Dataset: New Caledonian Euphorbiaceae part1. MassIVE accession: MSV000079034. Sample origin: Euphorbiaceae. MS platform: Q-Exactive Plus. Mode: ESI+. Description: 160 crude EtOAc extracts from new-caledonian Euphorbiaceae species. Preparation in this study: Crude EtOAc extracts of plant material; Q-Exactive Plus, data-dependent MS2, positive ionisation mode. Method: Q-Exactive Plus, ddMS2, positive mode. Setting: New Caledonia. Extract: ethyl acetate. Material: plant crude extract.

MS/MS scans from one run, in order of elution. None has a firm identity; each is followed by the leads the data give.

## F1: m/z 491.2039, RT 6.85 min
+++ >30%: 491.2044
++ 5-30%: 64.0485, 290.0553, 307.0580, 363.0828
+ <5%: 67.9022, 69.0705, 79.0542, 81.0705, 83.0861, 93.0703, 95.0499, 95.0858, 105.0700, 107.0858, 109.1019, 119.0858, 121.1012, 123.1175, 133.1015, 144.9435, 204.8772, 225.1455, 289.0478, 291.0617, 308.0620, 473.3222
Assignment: By mass alone: 123.1175 C9H15+, 119.0858 C9H11+, 109.1019 C8H13+, 107.0858 C8H11+, 105.0700 C8H9+, 95.0858 C7H11+, 95.0499 C6H7O+, 93.0703 C7H9+, 83.0861 C6H11+, 81.0705 C6H9+, 79.0542 C6H7+, 69.0705 C5H9+. No confident formula. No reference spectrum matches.

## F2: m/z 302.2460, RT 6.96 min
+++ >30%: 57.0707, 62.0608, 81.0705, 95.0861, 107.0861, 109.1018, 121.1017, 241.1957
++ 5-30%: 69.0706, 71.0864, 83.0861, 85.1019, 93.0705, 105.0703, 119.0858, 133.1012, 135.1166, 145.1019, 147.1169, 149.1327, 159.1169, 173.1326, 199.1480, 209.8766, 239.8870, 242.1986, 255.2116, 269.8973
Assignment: By mass alone: 173.1326 C13H17+, 159.1169 C12H15+, 149.1327 C11H17+, 147.1169 C11H15+, 109.1018 C8H13+, 107.0861 C8H11+, 95.0861 C7H11+, 93.0705 C7H9+, 85.1019 C6H13+, 83.0861 C6H11+, 81.0705 C6H9+, 71.0864 C5H11+, 69.0706 C5H9+, 62.0608 C2H8NO+, 57.0707 C4H9+. No confident formula. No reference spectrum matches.

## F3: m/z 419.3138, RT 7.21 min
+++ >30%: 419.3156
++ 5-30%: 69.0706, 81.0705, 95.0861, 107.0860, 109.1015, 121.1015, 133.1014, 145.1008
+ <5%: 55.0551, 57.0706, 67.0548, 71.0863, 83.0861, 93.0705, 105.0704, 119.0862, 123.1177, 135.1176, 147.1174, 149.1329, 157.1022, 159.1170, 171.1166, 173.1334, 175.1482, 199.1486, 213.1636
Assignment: By mass alone: 173.1334 C13H17+, 171.1166 C13H15+, 159.1170 C12H15+, 157.1022 C12H13+, 149.1329 C11H17+, 147.1174 C11H15+, 145.1008 C11H13+, 123.1177 C9H15+, 119.0862 C9H11+, 109.1015 C8H13+, 107.0860 C8H11+, 105.0704 C8H9+, 95.0861 C7H11+, 93.0705 C7H9+, 83.0861 C6H11+, 81.0705 C6H9+, 71.0863 C5H11+, 69.0706 C5H9+, 67.0548 C5H7+, 57.0706 C4H9+. No confident formula. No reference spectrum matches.

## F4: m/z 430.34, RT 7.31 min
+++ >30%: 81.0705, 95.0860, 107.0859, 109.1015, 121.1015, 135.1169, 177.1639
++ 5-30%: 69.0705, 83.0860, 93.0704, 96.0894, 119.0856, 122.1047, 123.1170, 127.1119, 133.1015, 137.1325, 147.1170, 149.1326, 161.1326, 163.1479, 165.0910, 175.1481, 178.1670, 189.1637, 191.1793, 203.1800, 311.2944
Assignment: Best ion formula, uncertain: C28H45O3+. What was isolated is the M+1 isotope of that ion. Confidence 0.73.

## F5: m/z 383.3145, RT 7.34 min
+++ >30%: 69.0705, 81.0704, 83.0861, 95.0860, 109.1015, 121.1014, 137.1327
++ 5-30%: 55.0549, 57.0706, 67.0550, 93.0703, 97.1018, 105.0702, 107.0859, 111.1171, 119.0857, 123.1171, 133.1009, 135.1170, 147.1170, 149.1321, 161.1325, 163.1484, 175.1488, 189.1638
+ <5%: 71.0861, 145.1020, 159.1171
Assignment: By mass alone: 163.1484 C12H19+, 161.1325 C12H17+, 149.1321 C11H17+, 147.1170 C11H15+, 137.1327 C10H17+, 123.1171 C9H15+, 119.0857 C9H11+, 111.1171 C8H15+, 109.1015 C8H13+, 107.0859 C8H11+, 105.0702 C8H9+, 97.1018 C7H13+, 95.0860 C7H11+, 93.0703 C7H9+, 83.0861 C6H11+, 81.0704 C6H9+, 69.0705 C5H9+, 67.0550 C5H7+, 57.0706 C4H9+, 55.0549 C4H7+. No confident formula. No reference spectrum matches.

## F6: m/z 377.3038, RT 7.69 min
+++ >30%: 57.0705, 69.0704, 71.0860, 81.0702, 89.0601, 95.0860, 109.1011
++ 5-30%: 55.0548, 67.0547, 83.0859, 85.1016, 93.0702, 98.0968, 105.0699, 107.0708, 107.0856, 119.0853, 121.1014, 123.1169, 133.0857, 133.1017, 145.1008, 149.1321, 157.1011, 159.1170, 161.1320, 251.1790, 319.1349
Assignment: By mass alone: 161.1320 C12H17+, 159.1170 C12H15+, 157.1011 C12H13+, 149.1321 C11H17+, 145.1008 C11H13+, 123.1169 C9H15+, 119.0853 C9H11+, 109.1011 C8H13+, 107.0856 C8H11+, 107.0708 C4H11O3+, 105.0699 C8H9+, 98.0968 C6H12N+, 95.0860 C7H11+, 93.0702 C7H9+, 89.0601 C4H9O2+, 85.1016 C6H13+, 83.0859 C6H11+, 81.0702 C6H9+, 71.0860 C5H11+, 69.0704 C5H9+, 67.0547 C5H7+, 57.0705 C4H9+, 55.0548 C4H7+. Possible markers: 89.0601 (polyethylene glycol unit). No confident formula. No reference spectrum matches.

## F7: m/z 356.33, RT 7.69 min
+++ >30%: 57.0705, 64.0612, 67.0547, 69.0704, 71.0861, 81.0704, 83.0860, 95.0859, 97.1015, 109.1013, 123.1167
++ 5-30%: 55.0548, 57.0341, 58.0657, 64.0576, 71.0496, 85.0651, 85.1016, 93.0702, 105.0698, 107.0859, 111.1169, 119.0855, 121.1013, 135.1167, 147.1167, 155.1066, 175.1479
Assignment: By mass alone: 147.1167 C11H15+, 123.1167 C9H15+, 119.0855 C9H11+, 111.1169 C8H15+, 109.1013 C8H13+, 107.0859 C8H11+, 105.0698 C8H9+, 97.1015 C7H13+, 95.0859 C7H11+, 93.0702 C7H9+, 85.1016 C6H13+, 85.0651 C5H9O+, 83.0860 C6H11+, 81.0704 C6H9+, 71.0861 C5H11+, 71.0496 C4H7O+, 69.0704 C5H9+, 67.0547 C5H7+, 58.0657 C3H8N+, 57.0705 C4H9+, 57.0341 C3H5O+, 55.0548 C4H7+. No confident formula. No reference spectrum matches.

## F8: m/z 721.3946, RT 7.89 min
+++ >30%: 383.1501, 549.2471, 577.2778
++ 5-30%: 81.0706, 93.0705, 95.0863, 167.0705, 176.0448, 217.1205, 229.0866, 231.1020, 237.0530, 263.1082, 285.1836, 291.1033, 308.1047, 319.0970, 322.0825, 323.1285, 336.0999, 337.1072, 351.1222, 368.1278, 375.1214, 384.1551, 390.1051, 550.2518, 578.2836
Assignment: By mass alone: 95.0863 C7H11+, 93.0705 C7H9+, 81.0706 C6H9+. No confident formula. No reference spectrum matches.
